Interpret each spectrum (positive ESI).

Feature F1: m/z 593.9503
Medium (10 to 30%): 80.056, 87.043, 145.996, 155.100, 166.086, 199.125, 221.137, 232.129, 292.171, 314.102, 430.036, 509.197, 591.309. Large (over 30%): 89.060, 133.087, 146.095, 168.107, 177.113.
By mass alone: 89.060 C4H9O2+, 87.043 C4H7O2+. Often a marker: 89.060 (polyethylene glycol unit); isomers are possible. RT 4.2 min.

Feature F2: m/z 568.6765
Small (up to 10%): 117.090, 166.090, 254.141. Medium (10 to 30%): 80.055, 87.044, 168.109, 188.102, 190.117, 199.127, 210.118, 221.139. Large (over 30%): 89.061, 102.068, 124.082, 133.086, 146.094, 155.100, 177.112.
By mass alone: 89.061 C4H9O2+, 87.044 C4H7O2+. Often a marker: 89.061 (polyethylene glycol unit); isomers are possible. RT 4.3 min.

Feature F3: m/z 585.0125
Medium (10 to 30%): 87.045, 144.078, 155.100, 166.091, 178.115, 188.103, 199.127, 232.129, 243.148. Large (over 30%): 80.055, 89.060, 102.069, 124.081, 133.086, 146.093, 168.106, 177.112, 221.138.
By mass alone: 89.060 C4H9O2+, 87.045 C4H7O2+. Often a marker: 89.060 (polyethylene glycol unit); isomers are possible. RT 4.3 min.

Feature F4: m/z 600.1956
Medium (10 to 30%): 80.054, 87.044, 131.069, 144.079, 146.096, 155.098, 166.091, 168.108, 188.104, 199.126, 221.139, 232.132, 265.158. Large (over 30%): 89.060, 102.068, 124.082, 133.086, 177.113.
By mass alone: 89.060 C4H9O2+, 87.044 C4H7O2+. Often a marker: 89.060 (polyethylene glycol unit); isomers are possible. RT 4.3 min.

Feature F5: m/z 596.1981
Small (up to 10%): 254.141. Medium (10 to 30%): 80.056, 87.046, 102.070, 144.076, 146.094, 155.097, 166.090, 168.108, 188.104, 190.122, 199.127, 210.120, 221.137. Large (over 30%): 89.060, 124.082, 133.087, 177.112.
By mass alone: 89.060 C4H9O2+. Often a marker: 89.060 (polyethylene glycol unit); isomers are possible. RT 4.3 min.

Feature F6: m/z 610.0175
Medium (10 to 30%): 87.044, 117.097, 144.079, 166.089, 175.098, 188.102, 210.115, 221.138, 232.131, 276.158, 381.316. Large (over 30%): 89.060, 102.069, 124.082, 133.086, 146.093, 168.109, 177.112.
By mass alone: 89.060 C4H9O2+, 87.044 C4H7O2+. Often a marker: 89.060 (polyethylene glycol unit); isomers are possible. RT 4.3 min.

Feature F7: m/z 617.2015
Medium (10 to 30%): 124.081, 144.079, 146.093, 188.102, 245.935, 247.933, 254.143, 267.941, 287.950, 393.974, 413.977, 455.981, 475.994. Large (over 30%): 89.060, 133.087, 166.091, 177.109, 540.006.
By mass alone: 89.060 C4H9O2+. Often a marker: 89.060 (polyethylene glycol unit); isomers are possible. RT 4.3 min.

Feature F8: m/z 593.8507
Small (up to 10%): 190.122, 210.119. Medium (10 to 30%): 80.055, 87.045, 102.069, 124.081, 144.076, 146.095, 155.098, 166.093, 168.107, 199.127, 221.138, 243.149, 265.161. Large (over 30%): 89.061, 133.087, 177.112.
By mass alone: 89.061 C4H9O2+, 87.045 C4H7O2+. Often a marker: 89.061 (polyethylene glycol unit); isomers are possible. RT 4.4 min.

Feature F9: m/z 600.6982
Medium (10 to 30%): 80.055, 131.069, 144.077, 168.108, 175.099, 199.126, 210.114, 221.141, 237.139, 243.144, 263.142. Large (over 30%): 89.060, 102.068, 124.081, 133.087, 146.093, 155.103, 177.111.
By mass alone: 89.060 C4H9O2+. Often a marker: 89.060 (polyethylene glycol unit); isomers are possible. RT 4.4 min.

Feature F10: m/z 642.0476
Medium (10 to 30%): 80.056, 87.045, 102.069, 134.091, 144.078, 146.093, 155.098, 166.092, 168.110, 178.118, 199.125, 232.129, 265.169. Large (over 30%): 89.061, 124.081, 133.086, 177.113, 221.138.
By mass alone: 89.061 C4H9O2+, 87.045 C4H7O2+. Often a marker: 89.061 (polyethylene glycol unit); isomers are possible. RT 4.4 min.

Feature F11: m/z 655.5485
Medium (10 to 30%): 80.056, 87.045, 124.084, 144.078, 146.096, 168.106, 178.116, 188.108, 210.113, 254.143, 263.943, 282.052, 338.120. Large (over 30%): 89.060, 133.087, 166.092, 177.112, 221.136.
By mass alone: 133.087 C6H13O3+, 89.060 C4H9O2+, 87.045 C4H7O2+. Often a marker: 133.087 (polyethylene glycol unit), 89.060 (polyethylene glycol unit); isomers are possible. RT 4.4 min.

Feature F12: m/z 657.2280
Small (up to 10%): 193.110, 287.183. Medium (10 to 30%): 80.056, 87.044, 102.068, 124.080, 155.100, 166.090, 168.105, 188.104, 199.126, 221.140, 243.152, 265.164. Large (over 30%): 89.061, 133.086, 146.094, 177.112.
By mass alone: 89.061 C4H9O2+, 87.044 C4H7O2+. Often a marker: 89.061 (polyethylene glycol unit); isomers are possible. RT 4.4 min.

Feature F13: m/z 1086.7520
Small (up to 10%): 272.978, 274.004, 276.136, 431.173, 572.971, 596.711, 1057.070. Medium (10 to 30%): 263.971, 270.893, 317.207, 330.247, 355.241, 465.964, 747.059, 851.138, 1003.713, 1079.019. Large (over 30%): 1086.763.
Tentative composition C52H111N3NaO14P2+. Another ion of the same compound would help confirm this. RT 6.9 min.

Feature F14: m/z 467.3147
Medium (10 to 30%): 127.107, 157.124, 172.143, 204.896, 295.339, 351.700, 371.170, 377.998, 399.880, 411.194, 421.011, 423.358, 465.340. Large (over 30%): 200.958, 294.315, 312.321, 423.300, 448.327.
By mass alone: 157.124 C9H17O2+. RT 7.3 min.

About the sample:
Sample origin: Homo sapiens
Instrument: impact
Preparation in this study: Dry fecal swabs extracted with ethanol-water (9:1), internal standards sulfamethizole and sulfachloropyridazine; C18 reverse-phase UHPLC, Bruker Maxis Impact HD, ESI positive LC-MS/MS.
Time: day 2
Clinical group: healthy
Method: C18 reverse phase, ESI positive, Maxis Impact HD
Extract: ethanol-water (9:1)
Material: feces
Data set: Malawi Legume Study
